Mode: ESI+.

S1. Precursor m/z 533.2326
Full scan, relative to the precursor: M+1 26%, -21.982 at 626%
++++ (> 50 %)	462.195 [C19H29N5NaO7+ loss of C3H5NO]; 533.232 [precursor]
+++ (20–50 %)	70.065 [C4H8N+]; 365.147 [C19H22N2NaO4+ loss of C3H12N4O4]
++ (5–20 %)	124.935
What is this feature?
Likely formula C22H34N6O8 ([M+Na]+, ion C22H34N6NaO8+). Likely class: Polypeptides. This scan alone may not settle the call. (p = 0.90). RT 10.0 min. Collision energy 50.

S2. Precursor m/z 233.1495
++++ (> 50 %)	72.081 [C4H10N+ loss of C6H11NO4]
++ (5–20 %)	55.054 [C4H7+ loss of C6H14N2O4]; 74.060 [C3H8NO+ loss of C7H13NO3]
+ (≤ 5 %)	86.096 [C5H12N+ loss of C5H9NO4]
What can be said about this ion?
Likely formula C10H20N2O4 ([M+H]+, ion C10H21N2O4+). This scan alone may not settle the call. (p = 0.92) The spectrum may be mixed. RT 10.1 min. Collision energy 50.

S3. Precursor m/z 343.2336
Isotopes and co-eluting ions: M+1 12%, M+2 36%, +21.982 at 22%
++++ (> 50 %)	84.081 [C5H10N+]; 129.102 [C6H13N2O+]
+++ (20–50 %)	70.065 [C4H8N+]
++ (5–20 %)	72.081 [C4H10N+]; 116.071 [C5H10NO2+]; 125.071 [C6H9N2O+]; 127.087 [C6H11N2O+]; 153.066 [C7H9N2O2+ loss of C9H22N2O2]; 183.149 [C10H19N2O+ loss of C6H12N2O3]; 184.108 [C8H14N3O2+ loss of C8H17NO2]; 195.076
+ (≤ 5 %)	63.927; 86.097; 101.107; 110.072; 228.172; 284.122
Identity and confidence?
Tentatively Lys-Val-Pro, CC(C)C(NC(=O)C(N)CCCCN)C(=O)N1CCCC1C(=O)O or a related isomer (C16H30N4O4, [M+H]+). (p = 0.50). RT 10.5 min. Collision energy 50.
Structure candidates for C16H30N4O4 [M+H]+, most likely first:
Lys-Val-Pro, CC(C)C(NC(=O)C(N)CCCCN)C(=O)N1CCCC1C(=O)O, p=38%
Val-Lys-Pro, CC(C)C(N)C(=O)NC(CCCCN)C(=O)N1CCCC1C(=O)O, p=3%
other, p=59%

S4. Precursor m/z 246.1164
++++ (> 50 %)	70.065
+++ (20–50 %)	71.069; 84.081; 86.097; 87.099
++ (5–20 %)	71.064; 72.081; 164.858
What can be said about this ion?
Likely formula C10H16N2O5 ([M+H]+, ion C10H17N2O5+). What was isolated is the M+1 isotope of that ion. (p = 0.92) The spectrum may be mixed. RT 10.6 min. Collision energy 50.

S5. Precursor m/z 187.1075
++++ (> 50 %)	70.065 [C4H8N+ loss of C4H7NO3]
+++ (20–50 %)	71.068
++ (5–20 %)	72.081 [C4H10N+ loss of C4H5NO3]; 175.120
+ (≤ 5 %)	60.056; 71.063; 73.084; 176.123
Best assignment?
Likely formula C8H14N2O3 ([M+H]+, ion C8H15N2O3+). This scan alone may not settle the call. (p = 0.87) The spectrum may be mixed. RT 10.7 min. Collision energy 50.

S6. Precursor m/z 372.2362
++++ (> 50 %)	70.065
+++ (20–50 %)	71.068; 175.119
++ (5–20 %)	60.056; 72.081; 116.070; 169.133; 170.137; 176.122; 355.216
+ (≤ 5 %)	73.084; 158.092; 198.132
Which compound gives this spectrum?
Low-mass fragments fit 169.133 C9H17N2O+, 116.070 C5H10NO2+, 72.081 C4H10N+, 70.065 C4H8N+. The spectrum may be mixed. RT 10.8 min. Collision energy 50.

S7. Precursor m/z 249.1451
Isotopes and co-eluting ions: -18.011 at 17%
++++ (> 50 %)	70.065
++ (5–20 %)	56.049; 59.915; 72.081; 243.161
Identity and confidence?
Low-mass fragments fit 72.081 C4H10N+, 70.065 C4H8N+, 56.049 C3H6N+. Candidate ion formulas, none certain: C11H25N2S2+ 0.13. RT 10.8 min. Collision energy 50.

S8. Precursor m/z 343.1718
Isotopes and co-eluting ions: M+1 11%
++++ (> 50 %)	70.065 [C4H8N+]; 84.081 [C5H10N+]; 153.066 [C7H9N2O2+ loss of C6H14N4O3]
+++ (20–50 %)	125.071 [C6H9N2O+]; 127.086 [C6H11N2O+]; 129.102 [C6H13N2O+]; 195.075 [C9H11N2O3+ loss of C4H12N4O2]; 343.172 [precursor]
++ (5–20 %)	72.081 [C4H10N+]; 84.044 [C4H6NO+]; 98.060 [C5H8NO+]; 112.087 [C5H10N3+]; 115.087 [C5H11N2O+]; 116.071 [C5H10NO2+]; 181.097 [C9H13N2O2+ loss of C4H10N4O3]; 209.091 [C10H13N2O3+ loss of C3H10N4O2]; 237.098 [C10H13N4O3+ loss of C3H10N2O2]; 284.125
Annotation?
Composition C13H23N6O5+; not identified further. This scan alone may not settle the call. (p = 0.91). RT 10.9 min. Collision energy 50.

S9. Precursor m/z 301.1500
++++ (> 50 %)	70.065 [C4H8N+]
++ (5–20 %)	83.060 [C4H7N2+]; 84.045 [C4H6NO+]; 115.087 [C5H11N2O+ loss of C7H10N2O4]; 186.088 [C7H12N3O3+ loss of C5H9NO2]; 187.070 [C7H11N2O4+ loss of C5H10N2O]
+ (≤ 5 %)	213.826; 236.828
Which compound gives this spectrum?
Likely Pro-Gln-Gly, NC(=O)CCC(NC(=O)C1CCCN1)C(=O)NCC(=O)O or a close isomer (C12H20N4O5, [M+H]+). (p = 0.77). RT 11.0 min. Collision energy 50.
Structure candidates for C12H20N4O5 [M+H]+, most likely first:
Pro-Gln-Gly, NC(=O)CCC(NC(=O)C1CCCN1)C(=O)NCC(=O)O, p=77%
other, p=23%

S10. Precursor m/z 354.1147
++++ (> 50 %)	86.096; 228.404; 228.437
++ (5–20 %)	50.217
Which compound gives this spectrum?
Composition C12H24N3O5S2+; not identified further. This scan alone may not settle the call. Much of the strong signal is not assigned to this ion. RT 11.0 min. Collision energy 50.

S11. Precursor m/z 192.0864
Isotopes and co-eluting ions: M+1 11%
++++ (> 50 %)	56.050 [C3H6N+ loss of C4H8O5]; 57.034 [C3H5O+ loss of C4H9NO4]; 88.039 [C3H6NO2+ loss of C4H8O3]; 146.082 [C6H12NO3+ loss of CH2O2]
+++ (20–50 %)	146.095
++ (5–20 %)	90.001
What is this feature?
Likely formula C7H13NO5 ([M+H]+, ion C7H14NO5+). Likely class: Carboxylic acids and derivatives. (p = 0.88). RT 11.1 min. Collision energy 50.
Structure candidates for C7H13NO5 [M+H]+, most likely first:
CC(NC(C(=O)O)C(C)O)C(=O)O, p=24%
CC(CO)NC(CC(=O)O)C(=O)O, p=8%
other, p=68%

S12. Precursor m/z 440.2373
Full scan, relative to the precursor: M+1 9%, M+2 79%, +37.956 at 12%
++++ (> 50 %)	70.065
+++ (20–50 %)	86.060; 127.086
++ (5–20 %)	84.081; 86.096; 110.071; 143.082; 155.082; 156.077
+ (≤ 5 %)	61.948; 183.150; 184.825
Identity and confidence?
Low-mass fragments fit 156.077 C6H10N3O2+, 155.082 C7H11N2O2+, 127.086 C6H11N2O+, 110.071 C5H8N3+, 86.096 C5H12N+, 86.060 C4H8NO+, 84.081 C5H10N+, 70.065 C4H8N+. RT 11.1 min. Collision energy 50.

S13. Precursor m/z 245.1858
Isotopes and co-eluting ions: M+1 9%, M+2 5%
++++ (> 50 %)	70.065 [C4H8N+ loss of C8H17NO3]; 86.096 [C5H12N+ loss of C7H13NO3]
++ (5–20 %)	69.070 [C5H9+ loss of C7H16N2O3]
Identity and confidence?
Tentatively H-Leu-Ile-OH, CCC(C)C(NC(=O)C(N)CC(C)C)C(=O)O or a related isomer (C12H24N2O3, [M+H]+). (p = 0.56). RT 11.1 min. Collision energy 50.

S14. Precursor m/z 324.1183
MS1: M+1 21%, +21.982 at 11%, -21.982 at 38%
++++ (> 50 %)	60.044 [C2H6NO+]; 146.060 [C9H8NO+ loss of C5H10N2O5]; 158.060 [C10H8NO+ loss of C4H10N2O5]
+++ (20–50 %)	130.065 [C9H8N+ loss of C5H10N2O6]
++ (5–20 %)	56.049 [C3H6N+]; 74.023 [C2H4NO2+]; 131.082 [C5H11N2O2+ loss of C9H7NO4]; 132.044 [C8H6NO+ loss of C6H12N2O5]; 166.053; 174.057; 175.087 [C10H11N2O+ loss of C4H7NO5]; 202.051; 207.906; 219.078; 283.778; 289.744
What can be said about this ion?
Likely formula C14H17N3O6 ([M+H]+, ion C14H18N3O6+). (p = 0.79). RT 11.1 min. Collision energy 50.
Structure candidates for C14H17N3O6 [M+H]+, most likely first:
NC(CO)C(=O)NC(CC1(O)C(=O)Nc2ccccc21)C(=O)O (in silico), p=14%
other, p=86%

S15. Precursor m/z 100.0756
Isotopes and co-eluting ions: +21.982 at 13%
++++ (> 50 %)	100.076 [precursor]
+++ (20–50 %)	56.049 [C3H6N+ loss of C2H4O]
+ (≤ 5 %)	44.013 [CH2NO+ loss of C4H8]; 81.156; 85.413; 90.648
What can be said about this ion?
Composition C5H10NO+; not identified further. (p = 1.00). RT 11.2 min. Collision energy 50.

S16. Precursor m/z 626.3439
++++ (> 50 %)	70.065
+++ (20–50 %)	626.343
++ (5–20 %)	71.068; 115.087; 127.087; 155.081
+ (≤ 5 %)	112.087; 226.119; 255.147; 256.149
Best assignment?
Composition C26H45N10O8+; not identified further. What was isolated is the M+1 isotope of that ion. (p = 0.96). RT 11.2 min. Collision energy 50.

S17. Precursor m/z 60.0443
++++ (> 50 %)	60.044 [precursor]
+++ (20–50 %)	43.018 [C2H3O+ loss of NH3]
++ (5–20 %)	42.034 [C2H4N+ loss of H2O]
+ (≤ 5 %)	44.596; 50.526; 53.296
What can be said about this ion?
Composition C2H6NO+; not identified further. Possibly formed in the source. (p = 1.00). RT 11.3 min. Collision energy 50.

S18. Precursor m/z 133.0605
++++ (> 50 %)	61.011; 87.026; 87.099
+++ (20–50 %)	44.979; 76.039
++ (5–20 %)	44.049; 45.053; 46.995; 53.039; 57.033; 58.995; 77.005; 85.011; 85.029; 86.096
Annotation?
Likely formula C4H8N2O3 ([M+H]+, ion C4H9N2O3+). Much of the strong signal is not assigned to this ion. The spectrum may be mixed. RT 11.6 min. Collision energy 50.

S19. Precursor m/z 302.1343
++++ (> 50 %)	70.065 [C4H8N+]
++ (5–20 %)	191.829
+ (≤ 5 %)	100.956; 149.886
Annotation?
Best ion formula, uncertain: C12H20N3O6+. (p = 0.60). RT 11.6 min. Collision energy 50.
Structure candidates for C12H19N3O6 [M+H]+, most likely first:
Glypromate, NCC(=O)N1CCCC1C(=O)NC(CCC(=O)O)C(=O)O, p=34%
other, p=66%

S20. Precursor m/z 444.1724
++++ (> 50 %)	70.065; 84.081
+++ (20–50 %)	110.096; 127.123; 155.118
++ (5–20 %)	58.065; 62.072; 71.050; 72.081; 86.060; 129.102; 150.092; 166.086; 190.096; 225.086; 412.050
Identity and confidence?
Low-mass fragments fit 155.118 C8H15N2O+, 127.123 C7H15N2+, 110.096 C7H12N+, 86.060 C4H8NO+, 84.081 C5H10N+, 72.081 C4H10N+, 71.050 C4H7O+, 70.065 C4H8N+, 58.065 C3H8N+. Candidate ion formulas, none certain: C17H26N5O9+ 0.19. The spectrum may be mixed. RT 11.7 min. Collision energy 50.

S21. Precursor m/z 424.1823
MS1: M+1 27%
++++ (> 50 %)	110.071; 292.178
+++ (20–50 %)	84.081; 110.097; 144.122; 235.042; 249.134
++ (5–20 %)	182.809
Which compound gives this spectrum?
Low-mass fragments fit 110.071 C5H8N3+, 84.081 C5H10N+. Candidate ion formulas, none certain: C18H26N5O7+ 0.16. RT 12.2 min. Collision energy 50.

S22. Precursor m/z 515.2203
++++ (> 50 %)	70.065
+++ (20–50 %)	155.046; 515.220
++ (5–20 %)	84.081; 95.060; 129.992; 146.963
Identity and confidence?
Low-mass fragments fit 95.060 C5H7N2+, 84.081 C5H10N+, 70.065 C4H8N+. RT 12.3 min. Collision energy 50.

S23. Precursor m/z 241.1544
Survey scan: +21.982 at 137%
++++ (> 50 %)	70.065 [C4H8N+ loss of C8H13NO3]; 82.065 [C5H8N+ loss of C7H13NO3]; 195.149 [C11H19N2O+ loss of CH2O2]
+++ (20–50 %)	72.081 [C4H10N+ loss of C8H11NO3]
Best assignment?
Likely formula C12H20N2O3 ([M+H]+, ion C12H21N2O3+). (p = 0.87). RT 12.3 min. Collision energy 50.

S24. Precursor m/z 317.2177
++++ (> 50 %)	84.081 [C5H10N+]
+++ (20–50 %)	129.102 [C6H13N2O+ loss of C8H16N2O3]
++ (5–20 %)	72.328; 119.587; 127.086 [C6H11N2O+ loss of C8H18N2O3]; 228.402; 228.430
What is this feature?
Best ion formula, uncertain: C14H29N4O4+. (p = 0.81). RT 12.3 min. Collision energy 50.

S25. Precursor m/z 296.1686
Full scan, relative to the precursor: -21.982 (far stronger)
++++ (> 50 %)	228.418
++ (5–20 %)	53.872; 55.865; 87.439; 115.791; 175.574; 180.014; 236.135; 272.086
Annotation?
Composition C11H23N5NaO3+; not identified further. This scan alone may not settle the call. Much of the strong signal is not assigned to this ion. RT 12.4 min. Collision energy 50.

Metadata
MS platform: Thermo Orbitrap Exploris 240
Run type: pooled QC
Sample metadata: material: Bacterial cells
Dataset: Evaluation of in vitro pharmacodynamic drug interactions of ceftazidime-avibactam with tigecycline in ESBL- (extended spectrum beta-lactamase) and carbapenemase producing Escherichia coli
